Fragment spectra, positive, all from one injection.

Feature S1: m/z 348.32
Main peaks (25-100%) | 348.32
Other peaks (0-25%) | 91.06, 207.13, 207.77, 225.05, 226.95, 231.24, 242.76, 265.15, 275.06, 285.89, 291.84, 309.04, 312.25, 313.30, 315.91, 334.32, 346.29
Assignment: Tentative composition C21H43NNaO+. Another ion of the same compound would help confirm this. Observed at 9.7 min.

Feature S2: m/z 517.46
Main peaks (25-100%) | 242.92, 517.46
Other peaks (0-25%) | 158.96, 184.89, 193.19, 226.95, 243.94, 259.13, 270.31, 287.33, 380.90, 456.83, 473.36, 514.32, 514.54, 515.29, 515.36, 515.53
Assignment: Tentative composition C32H62NaO3+. Another ion of the same compound would help confirm this. Observed at 12.2 min.

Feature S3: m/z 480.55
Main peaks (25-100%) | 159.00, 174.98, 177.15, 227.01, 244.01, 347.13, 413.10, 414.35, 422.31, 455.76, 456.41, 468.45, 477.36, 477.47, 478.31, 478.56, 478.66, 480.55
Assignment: Tentative composition C33H70N+. This scan alone may not settle the call. Observed at 12.0 min.

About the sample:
Organism: Cyanobacteria
MS platform: maXis
Preparation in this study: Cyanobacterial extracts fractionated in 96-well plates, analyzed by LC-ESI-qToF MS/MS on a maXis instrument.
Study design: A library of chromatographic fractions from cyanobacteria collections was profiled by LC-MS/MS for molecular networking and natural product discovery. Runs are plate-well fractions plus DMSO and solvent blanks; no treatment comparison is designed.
Method: LC-ESI-qToF MS/MS, maXis
Title: Cyanobacteria
Repository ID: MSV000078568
